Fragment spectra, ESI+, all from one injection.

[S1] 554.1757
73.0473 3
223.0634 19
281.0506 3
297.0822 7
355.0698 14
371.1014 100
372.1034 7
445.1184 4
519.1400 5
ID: Reads as siloxane background ion. Elutes at 5.4 min.

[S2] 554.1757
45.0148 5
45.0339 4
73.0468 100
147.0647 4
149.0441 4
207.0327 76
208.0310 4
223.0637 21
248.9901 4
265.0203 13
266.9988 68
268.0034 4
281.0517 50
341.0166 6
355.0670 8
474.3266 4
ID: Reads as siloxane background ion. Elutes at 5.4 min.

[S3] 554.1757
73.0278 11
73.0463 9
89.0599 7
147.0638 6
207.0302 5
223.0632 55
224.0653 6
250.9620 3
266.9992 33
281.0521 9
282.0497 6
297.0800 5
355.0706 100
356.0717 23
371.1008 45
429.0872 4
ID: Reads as siloxane background ion. Elutes at 5.4 min.

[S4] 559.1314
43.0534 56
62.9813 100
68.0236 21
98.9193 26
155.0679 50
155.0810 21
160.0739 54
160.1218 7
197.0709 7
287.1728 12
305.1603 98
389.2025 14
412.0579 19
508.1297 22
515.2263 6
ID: Low-mass fragments fit 68.0236 C2H2N3+, 43.0534 C3H7+. No formula scored well. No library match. Elutes at 5.4 min.

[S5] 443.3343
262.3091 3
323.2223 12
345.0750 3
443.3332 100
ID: Best ion formula, uncertain: C23H48NaO6+. A better scan would help confirm this. Elutes at 5.4 min.

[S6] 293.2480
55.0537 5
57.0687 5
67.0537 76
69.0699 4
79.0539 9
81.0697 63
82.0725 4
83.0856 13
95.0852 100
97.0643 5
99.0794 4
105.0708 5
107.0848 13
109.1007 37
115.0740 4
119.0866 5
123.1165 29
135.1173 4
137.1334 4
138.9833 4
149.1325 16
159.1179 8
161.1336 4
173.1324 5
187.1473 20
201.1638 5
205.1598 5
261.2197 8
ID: A weak lead: FA 18:3 methyl ester, C19H32O2, [M+H]+. Elutes at 5.5 min.
Peak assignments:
55.0537 = C4H7+
57.0687 = C4H9+
67.0537 = C5H7+
79.0539 = C6H7+
81.0697 = C6H9+
83.0856 = C6H11+
95.0852 = C7H11+
97.0643 = C6H9O+
105.0708 = C8H9+
107.0848 = C8H11+
109.1007 = C8H13+
123.1165 = C9H15+
149.1325 = C11H17+
261.2197 = C18H29O+ loss of CH4O

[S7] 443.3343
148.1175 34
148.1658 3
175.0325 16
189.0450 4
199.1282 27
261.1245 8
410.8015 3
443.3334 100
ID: Best ion formula, uncertain: C23H48NaO6+. A better scan would help confirm this. Elutes at 5.6 min.

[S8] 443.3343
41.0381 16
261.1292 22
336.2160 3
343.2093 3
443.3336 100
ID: Best ion formula, uncertain: C23H48NaO6+. Likely class: Organooxygen compounds. Elutes at 5.6 min.
Peak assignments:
41.0381 = C3H5+
261.1292 = C10H22NaO6+
343.2093 = C16H32NaO6+
443.3336 = precursor
Chance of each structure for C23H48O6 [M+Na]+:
2-[2-[2-[2-(2-tridecoxyethoxy)ethoxy]ethoxy]ethoxy]ethanol, CCCCCCCCCCCCCOCCOCCOCCOCCOCCO: 13%
CC(C)CCCCCCCCCCOCCOCCOCCOCCOCCO: 3%
not listed: 84%

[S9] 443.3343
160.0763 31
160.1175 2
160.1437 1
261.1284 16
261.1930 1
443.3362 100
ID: Best ion formula, uncertain: C23H48NaO6+. A better scan would help confirm this. Elutes at 5.8 min.

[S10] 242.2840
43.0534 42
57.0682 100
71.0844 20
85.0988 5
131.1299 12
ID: Composition C16H36N+; not identified further. A better scan would help confirm this. Much of the strong signal is not assigned to this ion. Elutes at 5.9 min.

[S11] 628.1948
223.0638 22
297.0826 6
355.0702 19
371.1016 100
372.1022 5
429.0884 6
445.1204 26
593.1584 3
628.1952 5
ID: Reads as siloxane background ion. Elutes at 6.0 min.

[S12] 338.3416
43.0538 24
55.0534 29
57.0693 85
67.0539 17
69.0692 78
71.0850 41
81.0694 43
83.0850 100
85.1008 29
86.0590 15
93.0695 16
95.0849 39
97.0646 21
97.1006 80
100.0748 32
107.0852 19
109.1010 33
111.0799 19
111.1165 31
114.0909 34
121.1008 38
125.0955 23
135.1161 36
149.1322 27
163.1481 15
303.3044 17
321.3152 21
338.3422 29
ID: C22H44NO+; most likely C22H43NO as [M+H]+. No structure assigned. Likely class: Fatty Acyls. Elutes at 6.0 min.
Peak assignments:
43.0538 = C3H7+
55.0534 = C4H7+
57.0693 = C4H9+
67.0539 = C5H7+
69.0692 = C5H9+
71.0850 = C5H11+
81.0694 = C6H9+
83.0850 = C6H11+
85.1008 = C6H13+
86.0590 = C4H8NO+
93.0695 = C7H9+
95.0849 = C7H11+
97.0646 = C6H9O+
97.1006 = C7H13+
100.0748 = C5H10NO+
107.0852 = C8H11+
109.1010 = C8H13+
111.0799 = C7H11O+
111.1165 = C8H15+
114.0909 = C6H12NO+
121.1008 = C9H13+
125.0955 = C8H13O+
135.1161 = C10H15+
149.1322 = C11H17+
163.1481 = C12H19+
303.3044 = C22H39+ loss of H2O + NH3
321.3152 = C22H41O+ loss of NH3
338.3422 = precursor

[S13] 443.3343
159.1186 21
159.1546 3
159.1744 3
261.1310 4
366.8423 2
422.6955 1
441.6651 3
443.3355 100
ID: Best ion formula, uncertain: C23H48NaO6+. A better scan would help confirm this. Elutes at 6.1 min.

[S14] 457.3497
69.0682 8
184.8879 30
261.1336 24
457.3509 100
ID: Best ion formula, uncertain: C24H50NaO6+. Elutes at 6.1 min.

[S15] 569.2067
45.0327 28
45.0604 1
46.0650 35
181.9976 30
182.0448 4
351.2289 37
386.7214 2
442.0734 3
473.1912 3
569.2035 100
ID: Tentatively CCC(=O)c1ccc(Cl)cc1-c1cc(=O)n(C(CCOC(C)(C)C)C(=O)Nc2ccc(C(=O)O)cc2)cc1OC (C30H33ClN2O7, [M+H]+). A better scan would help confirm this. Elutes at 6.2 min.
Peak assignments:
45.0327 = C2H5O+
46.0650 = C2H8N+
182.0448 = C8H8NO4+
473.1912 = C29H29O6+ loss of CH5ClN2O
569.2035 = precursor
Chance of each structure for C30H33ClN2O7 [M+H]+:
CCC(=O)c1ccc(Cl)cc1-c1cc(=O)n(C(CCOC(C)(C)C)C(=O)Nc2ccc(C(=O)O)cc2)cc1OC: 65%
not listed: 35%

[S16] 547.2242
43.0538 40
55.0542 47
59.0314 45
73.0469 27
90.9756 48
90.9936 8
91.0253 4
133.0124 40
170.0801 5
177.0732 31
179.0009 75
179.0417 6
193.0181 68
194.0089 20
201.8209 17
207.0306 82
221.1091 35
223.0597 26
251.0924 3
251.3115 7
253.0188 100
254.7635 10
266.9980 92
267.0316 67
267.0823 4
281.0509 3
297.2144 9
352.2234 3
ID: Reads as siloxane background ion. A better scan would help confirm this. Elutes at 6.2 min.

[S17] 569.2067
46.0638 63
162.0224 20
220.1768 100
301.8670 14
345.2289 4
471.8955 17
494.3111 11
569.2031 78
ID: Tentatively CCC(=O)c1ccc(Cl)cc1-c1cc(=O)n(C(CCOC(C)(C)C)C(=O)Nc2ccc(C(=O)O)cc2)cc1OC (C30H33ClN2O7, [M+H]+). A better scan would help confirm this. Elutes at 6.2 min.
Peak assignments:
46.0638 = C2H8N+
162.0224 = C10H7Cl+•
569.2031 = precursor
Chance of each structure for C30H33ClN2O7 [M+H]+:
CCC(=O)c1ccc(Cl)cc1-c1cc(=O)n(C(CCOC(C)(C)C)C(=O)Nc2ccc(C(=O)O)cc2)cc1OC: 64%
not listed: 36%

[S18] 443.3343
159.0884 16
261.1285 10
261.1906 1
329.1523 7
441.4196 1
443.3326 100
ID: Best ion formula, uncertain: C23H48NaO6+. A better scan would help confirm this. Elutes at 6.2 min.

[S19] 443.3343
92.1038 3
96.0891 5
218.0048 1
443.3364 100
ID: Best ion formula, uncertain: C23H48NaO6+. A better scan would help confirm this. Elutes at 6.2 min.

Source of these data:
Organism: Thapsia garganica
Preparation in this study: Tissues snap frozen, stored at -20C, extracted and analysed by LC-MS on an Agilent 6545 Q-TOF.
Project: Thapsia Chemical Defense
Keywords: Thapsia, Chemical defense, Thapsigargin, Nortrilobolide
Accession: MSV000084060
